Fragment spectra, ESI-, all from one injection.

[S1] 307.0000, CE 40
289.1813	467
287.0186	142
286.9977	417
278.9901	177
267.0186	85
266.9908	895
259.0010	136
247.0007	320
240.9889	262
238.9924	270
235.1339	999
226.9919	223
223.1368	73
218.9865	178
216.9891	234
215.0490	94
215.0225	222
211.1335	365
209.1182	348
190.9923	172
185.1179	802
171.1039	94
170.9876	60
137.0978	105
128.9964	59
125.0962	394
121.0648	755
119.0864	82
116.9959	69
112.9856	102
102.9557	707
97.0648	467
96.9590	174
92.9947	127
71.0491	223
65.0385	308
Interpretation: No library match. No confident formula. The spectrum may be mixed. Retention 6.5 min.

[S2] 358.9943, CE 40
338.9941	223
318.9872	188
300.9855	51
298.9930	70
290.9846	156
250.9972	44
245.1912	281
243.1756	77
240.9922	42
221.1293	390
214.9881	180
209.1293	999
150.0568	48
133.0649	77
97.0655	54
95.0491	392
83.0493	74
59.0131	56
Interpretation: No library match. No confident formula. The spectrum may be mixed. Retention 6.6 min.

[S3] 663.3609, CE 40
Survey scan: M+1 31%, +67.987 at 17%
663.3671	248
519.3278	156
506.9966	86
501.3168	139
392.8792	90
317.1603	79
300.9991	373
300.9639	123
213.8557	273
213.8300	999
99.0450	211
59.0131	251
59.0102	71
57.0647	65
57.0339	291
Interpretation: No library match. No confident formula. Retention 6.5 min.

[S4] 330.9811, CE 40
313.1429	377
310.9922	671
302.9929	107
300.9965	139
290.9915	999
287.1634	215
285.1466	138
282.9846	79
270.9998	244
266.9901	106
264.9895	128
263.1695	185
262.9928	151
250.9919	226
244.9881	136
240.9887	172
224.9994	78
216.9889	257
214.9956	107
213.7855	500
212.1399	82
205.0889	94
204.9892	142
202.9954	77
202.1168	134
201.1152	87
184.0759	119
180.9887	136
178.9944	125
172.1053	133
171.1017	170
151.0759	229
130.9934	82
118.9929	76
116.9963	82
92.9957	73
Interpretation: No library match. No confident formula. The spectrum may be mixed. Retention 6.6 min.

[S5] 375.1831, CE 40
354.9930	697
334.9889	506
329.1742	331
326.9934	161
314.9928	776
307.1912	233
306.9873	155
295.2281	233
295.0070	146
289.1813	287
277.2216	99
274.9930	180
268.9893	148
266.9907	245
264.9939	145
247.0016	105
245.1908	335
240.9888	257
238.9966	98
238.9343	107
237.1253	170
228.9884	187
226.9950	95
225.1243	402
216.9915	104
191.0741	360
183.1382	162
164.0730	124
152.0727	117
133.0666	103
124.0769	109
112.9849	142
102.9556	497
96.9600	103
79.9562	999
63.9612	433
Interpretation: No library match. No confident formula. Precursor loses CH2O2 to 329.1742. The spectrum may be mixed. Retention 6.5 min.

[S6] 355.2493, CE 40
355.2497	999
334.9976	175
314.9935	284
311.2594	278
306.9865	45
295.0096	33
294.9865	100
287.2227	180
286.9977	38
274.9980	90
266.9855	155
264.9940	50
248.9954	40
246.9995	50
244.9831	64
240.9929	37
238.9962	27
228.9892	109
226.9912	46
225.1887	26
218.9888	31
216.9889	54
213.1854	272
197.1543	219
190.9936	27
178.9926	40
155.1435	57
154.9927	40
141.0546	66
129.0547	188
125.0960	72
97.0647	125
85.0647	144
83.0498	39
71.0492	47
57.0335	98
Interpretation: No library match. No confident formula. The spectrum may be mixed. Retention 6.5 min.

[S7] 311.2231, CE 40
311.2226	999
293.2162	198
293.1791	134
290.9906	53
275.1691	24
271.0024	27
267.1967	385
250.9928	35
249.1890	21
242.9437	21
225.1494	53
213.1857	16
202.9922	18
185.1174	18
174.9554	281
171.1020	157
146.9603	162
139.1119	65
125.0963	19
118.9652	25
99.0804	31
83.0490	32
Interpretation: C18H31O4-; most likely C18H32O4 as [M-H]-. No structure assigned. The spectrum may be mixed. Retention 6.5 min.

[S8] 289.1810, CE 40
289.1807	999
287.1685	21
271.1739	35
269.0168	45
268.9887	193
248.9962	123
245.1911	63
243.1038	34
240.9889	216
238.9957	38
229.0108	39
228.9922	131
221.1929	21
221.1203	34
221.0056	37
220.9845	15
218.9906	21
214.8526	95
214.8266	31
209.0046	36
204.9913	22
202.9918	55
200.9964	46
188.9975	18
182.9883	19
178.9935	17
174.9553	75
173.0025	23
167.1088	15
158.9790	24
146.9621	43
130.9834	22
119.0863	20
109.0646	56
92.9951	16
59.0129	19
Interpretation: The ion is C18H25O3-. This ion alone may not settle the call. The spectrum may be mixed. Retention 6.6 min.

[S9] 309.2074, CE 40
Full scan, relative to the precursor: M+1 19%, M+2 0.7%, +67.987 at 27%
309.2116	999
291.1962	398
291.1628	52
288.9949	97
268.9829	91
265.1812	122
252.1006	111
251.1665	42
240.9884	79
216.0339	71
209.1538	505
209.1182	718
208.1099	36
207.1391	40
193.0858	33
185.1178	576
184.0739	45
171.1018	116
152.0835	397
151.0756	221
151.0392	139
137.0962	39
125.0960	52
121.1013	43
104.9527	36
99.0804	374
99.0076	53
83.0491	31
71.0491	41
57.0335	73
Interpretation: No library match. No confident formula. Retention 6.6 min.

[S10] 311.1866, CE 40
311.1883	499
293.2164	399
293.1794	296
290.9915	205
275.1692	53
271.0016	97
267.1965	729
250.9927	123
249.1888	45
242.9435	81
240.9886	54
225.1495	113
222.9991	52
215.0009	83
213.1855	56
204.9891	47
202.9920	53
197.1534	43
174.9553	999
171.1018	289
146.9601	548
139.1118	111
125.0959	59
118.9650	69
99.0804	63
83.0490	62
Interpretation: Best ion formula, uncertain: C17H27O5-. This ion alone may not settle the call. The spectrum may be mixed. Retention 6.5 min.

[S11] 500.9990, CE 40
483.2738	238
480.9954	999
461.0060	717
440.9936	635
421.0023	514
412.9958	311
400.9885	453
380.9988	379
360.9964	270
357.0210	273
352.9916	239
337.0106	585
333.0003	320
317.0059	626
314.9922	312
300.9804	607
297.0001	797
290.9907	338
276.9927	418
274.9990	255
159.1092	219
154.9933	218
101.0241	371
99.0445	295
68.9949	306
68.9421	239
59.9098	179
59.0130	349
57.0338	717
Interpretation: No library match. No confident formula. The spectrum may be mixed. Retention 6.6 min.

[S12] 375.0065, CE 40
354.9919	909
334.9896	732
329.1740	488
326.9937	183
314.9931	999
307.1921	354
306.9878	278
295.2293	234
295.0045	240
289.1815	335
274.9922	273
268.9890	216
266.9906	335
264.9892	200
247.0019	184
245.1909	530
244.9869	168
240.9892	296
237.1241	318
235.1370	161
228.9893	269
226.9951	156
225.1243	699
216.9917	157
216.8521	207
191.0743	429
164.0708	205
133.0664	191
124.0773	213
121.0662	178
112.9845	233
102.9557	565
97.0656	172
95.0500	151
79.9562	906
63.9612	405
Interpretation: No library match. No confident formula. The spectrum may be mixed. Retention 6.5 min.

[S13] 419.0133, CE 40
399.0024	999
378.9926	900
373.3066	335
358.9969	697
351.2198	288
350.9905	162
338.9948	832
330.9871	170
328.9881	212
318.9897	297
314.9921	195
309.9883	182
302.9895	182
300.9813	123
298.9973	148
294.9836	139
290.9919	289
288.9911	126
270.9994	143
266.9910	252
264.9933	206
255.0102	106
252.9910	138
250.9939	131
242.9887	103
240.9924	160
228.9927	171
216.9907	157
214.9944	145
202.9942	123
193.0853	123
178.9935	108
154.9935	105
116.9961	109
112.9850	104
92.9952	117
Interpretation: Likely metal adduct ion. Estimated probability 0.50. The spectrum may be mixed. Retention 6.6 min.

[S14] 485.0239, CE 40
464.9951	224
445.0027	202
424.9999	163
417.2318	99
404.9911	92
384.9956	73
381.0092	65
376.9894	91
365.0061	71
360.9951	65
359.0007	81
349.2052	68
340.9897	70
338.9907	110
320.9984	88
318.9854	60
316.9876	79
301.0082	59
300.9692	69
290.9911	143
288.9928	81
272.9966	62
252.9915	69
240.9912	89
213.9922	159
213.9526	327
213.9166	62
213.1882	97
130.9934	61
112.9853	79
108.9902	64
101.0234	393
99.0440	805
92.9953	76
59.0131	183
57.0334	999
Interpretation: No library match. No confident formula. The spectrum may be mixed. Retention 6.5 min.

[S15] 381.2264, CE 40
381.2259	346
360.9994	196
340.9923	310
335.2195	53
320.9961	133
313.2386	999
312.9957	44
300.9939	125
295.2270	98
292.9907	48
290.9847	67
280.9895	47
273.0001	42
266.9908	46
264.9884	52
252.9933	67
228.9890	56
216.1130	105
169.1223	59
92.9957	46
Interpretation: Best ion formula, uncertain: C19H34NaO6-. This ion alone may not settle the call. The spectrum may be mixed. Retention 6.6 min.

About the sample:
Sample origin: Triticum aestivum
Instrument: Thermo Q Exactive HF-X Orbitrap
Preparation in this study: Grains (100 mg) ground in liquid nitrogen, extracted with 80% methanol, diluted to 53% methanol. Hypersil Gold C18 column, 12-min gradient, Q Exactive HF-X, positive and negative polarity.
Sample: strain: Zhoumai 22; method: negative polarity, C18; extract: 80% methanol; material: grain; cultivar: ZM22
Data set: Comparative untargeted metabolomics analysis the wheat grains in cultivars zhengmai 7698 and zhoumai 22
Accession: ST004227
